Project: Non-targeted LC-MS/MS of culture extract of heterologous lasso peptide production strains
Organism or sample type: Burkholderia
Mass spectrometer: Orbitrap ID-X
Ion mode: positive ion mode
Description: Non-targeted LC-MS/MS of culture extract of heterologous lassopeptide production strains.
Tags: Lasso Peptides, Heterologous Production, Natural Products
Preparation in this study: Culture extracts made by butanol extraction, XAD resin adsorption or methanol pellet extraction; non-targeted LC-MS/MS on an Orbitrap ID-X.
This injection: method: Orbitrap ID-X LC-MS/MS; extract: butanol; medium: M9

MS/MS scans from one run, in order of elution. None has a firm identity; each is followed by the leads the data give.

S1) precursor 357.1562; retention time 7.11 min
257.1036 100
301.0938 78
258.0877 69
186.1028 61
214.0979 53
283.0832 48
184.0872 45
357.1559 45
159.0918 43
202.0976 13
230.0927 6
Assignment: C18H21N4O4+; most likely C18H20N4O4 as [M+H]+. No structure assigned.
Structure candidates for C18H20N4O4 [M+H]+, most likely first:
  CCCCOC(=O)Cn1c2nc(=O)[nH]c(=O)c-2nc2cc(C)c(C)cc21 (in silico): 0.14
  other: 0.86
Peak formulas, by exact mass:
  159.0918: C10H11N2+
  184.0872: C11H10N3+
  186.1028: C11H12N3+
  202.0976: C11H12N3O+
  214.0979: C12H12N3O+
  230.0927: C12H12N3O2+
  257.1036: C13H13N4O2+
  258.0877: C13H12N3O3+
  283.0832: C14H11N4O3+
  301.0938: C14H13N4O4+
  357.1559: C18H21N4O4+ precursor

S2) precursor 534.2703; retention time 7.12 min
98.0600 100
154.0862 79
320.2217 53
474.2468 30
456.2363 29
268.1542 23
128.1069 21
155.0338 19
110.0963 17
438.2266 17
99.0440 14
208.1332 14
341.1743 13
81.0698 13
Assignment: C28H40NO9+; most likely C28H39NO9 as [M+H]+. No structure assigned.
Peak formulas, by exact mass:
  81.0698: C6H9+
  98.0600: C5H8NO+
  99.0440: C5H7O2+
  110.0963: C7H12N+
  128.1069: C7H14NO+
  154.0862: C8H12NO2+
  155.0338: C7H7O4+
  208.1332: C12H18NO2+
  268.1542: C14H22NO4+
  320.2217: C19H30NO3+
  341.1743: C21H25O4+
  438.2266: C26H32NO5+
  456.2363: C23H36O9+•

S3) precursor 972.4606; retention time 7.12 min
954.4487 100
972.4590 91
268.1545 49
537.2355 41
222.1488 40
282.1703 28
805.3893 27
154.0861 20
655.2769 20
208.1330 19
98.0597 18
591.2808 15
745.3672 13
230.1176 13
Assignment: Best ion formula, uncertain: C50H63N9NaO10+.
Peak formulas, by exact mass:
  98.0597: C5H8NO+
  154.0861: C8H12NO2+
  208.1330: C12H18NO2+
  222.1488: C13H20NO2+
  230.1176: C14H16NO2+
  268.1545: C14H22NO4+
  954.4487: C50H61N9NaO9+
  972.4590: C50H63N9NaO10+ precursor

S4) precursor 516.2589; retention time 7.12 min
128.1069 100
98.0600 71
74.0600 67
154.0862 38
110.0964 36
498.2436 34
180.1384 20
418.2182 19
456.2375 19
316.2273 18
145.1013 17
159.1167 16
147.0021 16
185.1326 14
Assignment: Best ion formula, uncertain: C28H38NO8+. Another ion of the same compound would help confirm this.
Peak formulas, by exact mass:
  74.0600: C3H8NO+
  98.0600: C5H8NO+
  110.0964: C7H12N+
  128.1069: C7H14NO+
  145.1013: C11H13+
  154.0862: C8H12NO2+
  159.1167: C12H15+
  180.1384: C11H18NO+
  185.1326: C14H17+
  316.2273: C20H30NO2+
  456.2375: C26H34NO6+

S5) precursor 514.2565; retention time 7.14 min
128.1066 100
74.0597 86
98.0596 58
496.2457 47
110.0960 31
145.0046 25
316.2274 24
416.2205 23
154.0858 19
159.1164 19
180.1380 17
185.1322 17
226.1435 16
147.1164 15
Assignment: Precursor loses H2O to 496.2457. Ranked ion formulas (unconfirmed): C25H41NO8P+, score 0.78; C27H36N3O7+, score 0.14. If C25H41NO8P+: peaks explained: 496.2457 C25H39NO7P+, 416.2205 C20H35NO6P+, 316.2274 C20H30NO2+, 226.1435 C12H20NO3+, 185.1322 C14H17+, 180.1380 C11H18NO+, 159.1164 C12H15+, 154.0858 C8H12NO2+, 147.1164 C11H15+, 145.0046 C5H6O3P+, 128.1066 C7H14NO+, 110.0960 C7H12N+, 98.0596 C5H8NO+, 74.0597 C3H8NO+.

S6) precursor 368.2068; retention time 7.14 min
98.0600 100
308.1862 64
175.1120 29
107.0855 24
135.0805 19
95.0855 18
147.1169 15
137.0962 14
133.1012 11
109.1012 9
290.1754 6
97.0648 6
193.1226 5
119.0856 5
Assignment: C19H30NO6+; most likely C19H29NO6 as [M+H]+. No structure assigned.
Structure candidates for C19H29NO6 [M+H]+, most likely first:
  CC(=O)OC(C)C=CC(=O)NC1CC(C)C(CC=C(C)C(=O)O)OC1C (in silico): 0.14
  other: 0.86
Peak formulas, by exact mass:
  95.0855: C7H11+
  97.0648: C6H9O+
  98.0600: C5H8NO+
  107.0855: C8H11+
  109.1012: C8H13+
  119.0856: C9H11+
  133.1012: C10H13+
  135.0805: C9H11O+
  137.0962: C9H13O+
  147.1169: C11H15+
  175.1120: C12H15O+
  193.1226: C12H17O2+
  290.1754: C17H24NO3+
  308.1862: C17H26NO4+

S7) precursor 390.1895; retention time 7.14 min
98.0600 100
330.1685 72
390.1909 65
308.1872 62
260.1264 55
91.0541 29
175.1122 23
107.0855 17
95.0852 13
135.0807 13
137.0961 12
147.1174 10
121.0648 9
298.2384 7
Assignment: C19H29NNaO6+; most likely C19H29NO6 as [M+Na]+. No structure assigned. Another ion of the same compound would help confirm this.
Peak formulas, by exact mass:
  91.0541: C7H7+
  95.0852: C7H11+
  98.0600: C5H8NO+
  107.0855: C8H11+
  121.0648: C8H9O+
  135.0807: C9H11O+
  137.0961: C9H13O+
  147.1174: C11H15+
  175.1122: C12H15O+
  260.1264: C13H19NNaO3+
  330.1685: C17H25NNaO4+
  390.1909: C19H29NNaO6+ precursor

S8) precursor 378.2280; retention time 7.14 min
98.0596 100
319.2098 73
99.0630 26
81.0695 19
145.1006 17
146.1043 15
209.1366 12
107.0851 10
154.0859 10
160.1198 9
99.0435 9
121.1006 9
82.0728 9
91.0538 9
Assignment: Best ion formula, uncertain: C21H32NO5+.
Peak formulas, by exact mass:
  81.0695: C6H9+
  91.0538: C7H7+
  99.0435: C5H7O2+
  107.0851: C8H11+
  121.1006: C9H13+
  145.1006: C11H13+
  154.0859: C8H12NO2+

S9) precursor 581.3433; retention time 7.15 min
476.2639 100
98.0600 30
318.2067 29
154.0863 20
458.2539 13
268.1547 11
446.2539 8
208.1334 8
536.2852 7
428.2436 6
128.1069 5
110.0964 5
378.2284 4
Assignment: Fragments with one fitting formula: 154.0863 C8H12NO2+, 128.1069 C7H14NO+, 98.0600 C5H8NO+.

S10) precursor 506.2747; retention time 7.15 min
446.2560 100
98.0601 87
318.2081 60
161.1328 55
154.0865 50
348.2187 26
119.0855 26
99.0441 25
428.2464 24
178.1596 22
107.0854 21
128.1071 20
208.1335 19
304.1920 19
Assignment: C27H40NO8+; most likely C27H39NO8 as [M+H]+. No structure assigned.
Peak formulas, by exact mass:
  98.0601: C5H8NO+
  99.0441: C5H7O2+
  107.0854: C8H11+
  119.0855: C9H11+
  128.1071: C7H14NO+
  154.0865: C8H12NO2+
  161.1328: C12H17+
  178.1596: C12H20N+
  208.1335: C12H18NO2+

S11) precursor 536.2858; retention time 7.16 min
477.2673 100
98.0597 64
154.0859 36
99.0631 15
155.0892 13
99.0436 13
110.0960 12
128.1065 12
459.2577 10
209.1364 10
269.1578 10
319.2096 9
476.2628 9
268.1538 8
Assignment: Ion formula C28H42NO9+; adduct and structure open.
Peak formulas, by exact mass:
  98.0597: C5H8NO+
  99.0436: C5H7O2+
  110.0960: C7H12N+
  128.1065: C7H14NO+
  154.0859: C8H12NO2+
  268.1538: C14H22NO4+
  459.2577: C23H39O9+
  476.2628: C26H38NO7+

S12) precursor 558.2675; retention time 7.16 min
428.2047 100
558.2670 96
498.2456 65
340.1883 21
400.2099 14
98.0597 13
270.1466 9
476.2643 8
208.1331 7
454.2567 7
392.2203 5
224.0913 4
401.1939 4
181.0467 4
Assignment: [M+Na]+ of C28H41NO9; a weak lead is Thailanstatin A, CC(=O)OC(C)C=CC(=O)NC1CC(C)C(CC=C(C)C=CC2OC(CC(=O)O)CC3(CO3)C2O)OC1C or something close to it.
Structure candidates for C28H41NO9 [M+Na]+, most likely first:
  Thailanstatin A, CC(=O)OC(C)C=CC(=O)NC1CC(C)C(CC=C(C)C=CC2OC(CC(=O)O)CC3(CO3)C2O)OC1C: 0.23
  CC(=O)OC(C)C=CC(=O)NC1CCC(CC=C(C)C=CC2OC(CC(=O)CO)CC3(CO3)C2O)OC1C: 0.05
  CC(=O)OC(C)C=CC(=O)NC1CC(C)C(CC=C(C)C=CC2CC3(CO3)CC(O)(CC(=O)O)O2)OC1C: 0.04
  other: 0.68
Peak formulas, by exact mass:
  98.0597: C5H8NO+
  181.0467: C7H10NaO4+
  208.1331: C12H18NO2+
  224.0913: C11H14NO4+
  270.1466: C15H21NNaO2+
  340.1883: C19H27NNaO3+
  392.2203: C23H31NNaO3+
  400.2099: C21H31NNaO5+
  401.1939: C21H30NaO6+
  428.2047: C22H31NNaO6+
  454.2567: C25H37NNaO5+
  476.2643: C26H38NO7+
  498.2456: C26H37NNaO7+
  558.2670: C28H41NNaO9+ precursor

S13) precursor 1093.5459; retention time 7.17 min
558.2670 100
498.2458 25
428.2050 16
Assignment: Ion formula C56H82N2NaO18+; adduct and structure open. Another ion of the same compound would help confirm this. Much of the strong signal is not assigned to this ion.

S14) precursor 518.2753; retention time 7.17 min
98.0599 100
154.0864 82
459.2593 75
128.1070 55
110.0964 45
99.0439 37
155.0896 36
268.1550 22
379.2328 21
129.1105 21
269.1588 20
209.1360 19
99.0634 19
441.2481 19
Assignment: [M+H-H2O]+ of C28H41NO9; a weak lead is Thailanstatin A, CC(=O)OC(C)C=CC(=O)NC1CC(C)C(CC=C(C)C=CC2OC(CC(=O)O)CC3(CO3)C2O)OC1C or something close to it.
Peak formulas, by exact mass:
  98.0599: C5H8NO+
  99.0439: C5H7O2+
  110.0964: C7H12N+
  128.1070: C7H14NO+
  154.0864: C8H12NO2+
  268.1550: C14H22NO4+
  269.1588: C11H25O7+
  379.2328: C18H35O8+
  441.2481: C23H37O8+

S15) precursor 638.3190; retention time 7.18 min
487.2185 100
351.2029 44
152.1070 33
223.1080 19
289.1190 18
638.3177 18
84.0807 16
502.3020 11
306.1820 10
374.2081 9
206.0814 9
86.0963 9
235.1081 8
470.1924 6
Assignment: C33H44N5O8+; most likely C33H43N5O8 as [M+H]+. No structure assigned.
Peak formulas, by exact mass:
  84.0807: C5H10N+
  86.0963: C5H12N+
  152.1070: C9H14NO+
  206.0814: C11H12NO3+
  223.1080: C11H15N2O3+
  235.1081: C12H15N2O3+
  289.1190: C15H17N2O4+
  306.1820: C16H24N3O3+
  351.2029: C17H27N4O4+
  374.2081: C20H28N3O4+
  470.1924: C24H28N3O7+
  487.2185: C24H31N4O7+
  502.3020: C26H40N5O5+
  638.3177: C33H44N5O8+ precursor

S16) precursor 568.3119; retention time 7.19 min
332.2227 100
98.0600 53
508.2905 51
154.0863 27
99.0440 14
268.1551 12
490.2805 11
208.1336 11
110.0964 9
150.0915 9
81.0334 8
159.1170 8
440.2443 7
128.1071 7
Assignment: C29H46NO10+; most likely C29H45NO10 as [M+H]+. No structure assigned.
Structure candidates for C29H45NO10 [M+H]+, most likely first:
  COC(=O)CC1CC(O)(CO)C(O)C(C=CC(C)=CCC2OC(C)C(NC(=O)C=CC(C)OC(C)=O)CC2C)O1 (in silico): 0.10
  other: 0.90
Peak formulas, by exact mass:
  81.0334: C5H5O+
  98.0600: C5H8NO+
  99.0440: C5H7O2+
  110.0964: C7H12N+
  128.1071: C7H14NO+
  150.0915: C9H12NO+
  154.0863: C8H12NO2+
  159.1170: C12H15+
  208.1336: C12H18NO2+
  268.1551: C14H22NO4+
  332.2227: C20H30NO3+
  440.2443: C26H34NO5+
  490.2805: C27H40NO7+
  508.2905: C27H42NO8+

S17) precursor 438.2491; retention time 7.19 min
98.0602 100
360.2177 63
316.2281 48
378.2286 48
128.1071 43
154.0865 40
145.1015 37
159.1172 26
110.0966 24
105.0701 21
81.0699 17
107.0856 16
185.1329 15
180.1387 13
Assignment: C23H36NO7+; most likely C23H35NO7 as [M+H]+. No structure assigned.
Peak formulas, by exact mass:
  81.0699: C6H9+
  98.0602: C5H8NO+
  105.0701: C8H9+
  107.0856: C8H11+
  110.0966: C7H12N+
  128.1071: C7H14NO+
  145.1015: C11H13+
  154.0865: C8H12NO2+
  159.1172: C12H15+
  180.1387: C11H18NO+
  185.1329: C14H17+
  316.2281: C20H30NO2+
  360.2177: C21H30NO4+
  378.2286: C21H32NO5+

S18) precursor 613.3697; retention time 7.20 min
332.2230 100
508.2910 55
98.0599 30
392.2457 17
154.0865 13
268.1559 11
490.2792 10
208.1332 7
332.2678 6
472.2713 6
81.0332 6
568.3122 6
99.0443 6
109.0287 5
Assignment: Fragments with one fitting formula: 154.0865 C8H12NO2+, 109.0287 C6H5O2+, 99.0443 C5H7O2+, 98.0599 C5H8NO+, 81.0332 C5H5O+.

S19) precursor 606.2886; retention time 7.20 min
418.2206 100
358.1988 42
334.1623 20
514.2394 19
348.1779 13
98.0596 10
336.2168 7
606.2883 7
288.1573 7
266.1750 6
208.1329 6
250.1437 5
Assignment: C29H45NNaO11+; most likely C29H45NO11 as [M+Na]+. No structure assigned. Another ion of the same compound would help confirm this.
Peak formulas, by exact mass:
  98.0596: C5H8NO+
  208.1329: C12H18NO2+
  250.1437: C14H20NO3+
  266.1750: C15H24NO3+
  288.1573: C15H23NNaO3+
  334.1623: C16H25NNaO5+
  336.2168: C19H30NO4+
  348.1779: C17H27NNaO5+
  358.1988: C19H29NNaO4+
  418.2206: C21H33NNaO6+
  514.2394: C26H37NNaO8+
  606.2883: C29H45NNaO11+ precursor

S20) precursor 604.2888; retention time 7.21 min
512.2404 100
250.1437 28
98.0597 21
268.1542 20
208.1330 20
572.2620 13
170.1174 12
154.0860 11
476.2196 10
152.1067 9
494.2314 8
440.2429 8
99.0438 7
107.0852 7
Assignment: Precursor loses CH4O to 572.2620. Fragments with one fitting formula: 170.1174 C9H16NO2+, 154.0860 C8H12NO2+, 152.1067 C9H14NO+, 107.0852 C8H11+, 99.0438 C5H7O2+, 98.0597 C5H8NO+. Ranked ion formulas (unconfirmed): C28H47NO11P+, score 0.32.

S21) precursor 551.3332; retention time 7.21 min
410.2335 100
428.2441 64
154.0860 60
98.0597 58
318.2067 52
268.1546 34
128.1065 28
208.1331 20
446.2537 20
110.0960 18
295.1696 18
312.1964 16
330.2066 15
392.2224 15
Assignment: C29H47N2O8+; most likely C29H43NO8 as [M+NH4]+. No structure assigned.
Structure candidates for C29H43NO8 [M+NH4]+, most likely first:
  CC(=O)OC(C)C=CC(=O)NC1CC(C)C(CC=C(C)C=CC2OC(CC(=O)O)CC3(CC3)C2O)OC1C: 0.10
  CC(=O)CC1CC2(CO2)C(O)C(C=CC(C)=CCC2OC(C)C(NC(=O)C=CC(C)OC(C)=O)CC2C)O1: 0.03
  CC(=O)OC(C)C=CC(=O)NC1CC(C)C(CC=C(C)C=CC2CC3(CC(CC(=O)O)O2)OC3C)OC1C: 0.03
  other: 0.84
Peak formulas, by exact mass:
  98.0597: C5H8NO+
  110.0960: C7H12N+
  128.1065: C7H14NO+
  154.0860: C8H12NO2+
  208.1331: C12H18NO2+
  268.1546: C14H22NO4+
  295.1696: C20H23O2+
  312.1964: C20H26NO2+
  318.2067: C19H28NO3+
  330.2066: C20H28NO3+
  446.2537: C25H36NO6+

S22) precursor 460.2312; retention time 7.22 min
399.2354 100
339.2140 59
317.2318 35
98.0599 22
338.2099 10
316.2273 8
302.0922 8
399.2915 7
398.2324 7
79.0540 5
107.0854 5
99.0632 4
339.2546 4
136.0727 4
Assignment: C23H35NNaO7+; most likely C23H35NO7 as [M+Na]+. No structure assigned. Another ion of the same compound would help confirm this.
Peak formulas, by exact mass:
  79.0540: C6H7+
  98.0599: C5H8NO+
  107.0854: C8H11+
  136.0727: C6H11NNaO+
  316.2273: C20H30NO2+
  317.2318: C17H33O5+
  338.2099: C20H29NNaO2+
  339.2140: C17H32NaO5+

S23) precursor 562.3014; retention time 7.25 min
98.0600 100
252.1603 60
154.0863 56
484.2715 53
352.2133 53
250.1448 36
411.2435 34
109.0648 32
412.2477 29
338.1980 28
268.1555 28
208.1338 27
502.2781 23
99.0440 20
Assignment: C30H44NO9+; most likely C30H43NO9 as [M+H]+. No structure assigned.
Peak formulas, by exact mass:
  98.0600: C5H8NO+
  99.0440: C5H7O2+
  109.0648: C7H9O+
  154.0863: C8H12NO2+
  208.1338: C12H18NO2+
  252.1603: C14H22NO3+
  412.2477: C25H34NO4+
  502.2781: C28H40NO7+

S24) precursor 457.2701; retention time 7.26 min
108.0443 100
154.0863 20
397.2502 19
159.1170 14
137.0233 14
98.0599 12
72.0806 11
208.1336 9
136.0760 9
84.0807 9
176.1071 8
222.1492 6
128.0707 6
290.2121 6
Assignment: Best ion formula, uncertain: C26H37N2O5+.
Peak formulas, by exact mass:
  72.0806: C4H10N+
  84.0807: C5H10N+
  98.0599: C5H8NO+
  108.0443: C6H6NO+
  128.0707: C6H10NO2+
  136.0760: C8H10NO+
  137.0233: C7H5O3+
  154.0863: C8H12NO2+
  159.1170: C12H15+
  176.1071: C11H14NO+
  208.1336: C12H18NO2+
  222.1492: C13H20NO2+
  290.2121: C18H28NO2+

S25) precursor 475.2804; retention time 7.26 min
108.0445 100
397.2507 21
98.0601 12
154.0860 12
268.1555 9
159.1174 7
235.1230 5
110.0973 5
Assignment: Best ion formula, uncertain: C26H39N2O6+.
Peak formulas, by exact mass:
  98.0601: C5H8NO+
  108.0445: C6H6NO+
  110.0973: C7H12N+
  154.0860: C8H12NO2+
  159.1174: C12H15+
  235.1230: C16H15N2+

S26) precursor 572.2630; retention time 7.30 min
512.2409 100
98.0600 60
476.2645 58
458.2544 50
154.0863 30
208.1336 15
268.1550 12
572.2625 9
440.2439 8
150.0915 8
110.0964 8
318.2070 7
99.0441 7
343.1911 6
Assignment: C28H43ClNO9+; most likely C28H42ClNO9 as [M+H]+. No structure assigned.
Structure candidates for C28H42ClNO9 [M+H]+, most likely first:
  Thailanstatin B, CC(=O)OC(C)C=CC(=O)NC1CC(C)C(CC=C(C)C=CC2OC(CC(=O)O)CC(O)(CCl)C2O)OC1C: 0.56
  other: 0.44
Peak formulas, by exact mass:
  98.0600: C5H8NO+
  99.0441: C5H7O2+
  110.0964: C7H12N+
  150.0915: C9H12NO+
  154.0863: C8H12NO2+
  208.1336: C12H18NO2+
  268.1550: C14H22NO4+
  318.2070: C19H28NO3+
  343.1911: C21H27O4+
  440.2439: C26H34NO5+
  458.2544: C26H36NO6+
  476.2645: C26H38NO7+
  512.2409: C26H39ClNO7+
  572.2625: C28H43ClNO9+ precursor

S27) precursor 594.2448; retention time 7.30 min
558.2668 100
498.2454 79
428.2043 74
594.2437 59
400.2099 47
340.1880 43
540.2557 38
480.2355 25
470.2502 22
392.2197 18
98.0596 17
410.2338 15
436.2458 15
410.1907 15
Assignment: [M+Na]+ of C28H42ClNO9; a weak lead is Thailanstatin B, CC(=O)OC(C)C=CC(=O)NC1CC(C)C(CC=C(C)C=CC2OC(CC(=O)O)CC(O)(CCl)C2O)OC1C or something close to it.
Structure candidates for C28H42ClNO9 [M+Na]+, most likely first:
  Thailanstatin B, CC(=O)OC(C)C=CC(=O)NC1CC(C)C(CC=C(C)C=CC2OC(CC(=O)O)CC(O)(CCl)C2O)OC1C: 0.41
  other: 0.59
Peak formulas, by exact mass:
  98.0596: C5H8NO+
  410.1907: C16H34ClNNaO7+
  410.2338: C25H32NO4+
  470.2502: C25H37NNaO6+
  558.2668: C28H41NNaO9+
  594.2437: C28H42ClNNaO9+ precursor

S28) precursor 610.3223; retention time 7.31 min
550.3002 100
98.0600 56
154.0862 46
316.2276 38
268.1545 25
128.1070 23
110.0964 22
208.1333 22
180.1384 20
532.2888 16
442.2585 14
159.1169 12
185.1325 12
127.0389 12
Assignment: C31H48NO11+; most likely C31H47NO11 as [M+H]+. No structure assigned.
Peak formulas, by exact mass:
  98.0600: C5H8NO+
  110.0964: C7H12N+
  127.0389: C6H7O3+
  128.1070: C7H14NO+
  154.0862: C8H12NO2+
  159.1169: C12H15+
  180.1384: C11H18NO+
  185.1325: C14H17+
  208.1333: C12H18NO2+
  268.1545: C14H22NO4+
  316.2276: C20H30NO2+
  442.2585: C26H36NO5+
  532.2888: C29H42NO8+
  550.3002: C29H44NO9+

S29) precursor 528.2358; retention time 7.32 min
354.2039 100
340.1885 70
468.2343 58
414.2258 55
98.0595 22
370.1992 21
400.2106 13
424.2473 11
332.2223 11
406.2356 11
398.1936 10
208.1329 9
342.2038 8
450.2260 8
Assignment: Best ion formula, uncertain: C27H39KNO7+. Another ion of the same compound would help confirm this.
Peak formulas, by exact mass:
  98.0595: C5H8NO+
  208.1329: C12H18NO2+
  332.2223: C20H30NO3+
  340.1885: C16H31KNO4+
  342.2038: C16H33KNO4+
  354.2039: C17H33KNO4+
  370.1992: C17H33KNO5+
  398.1936: C18H33KNO6+
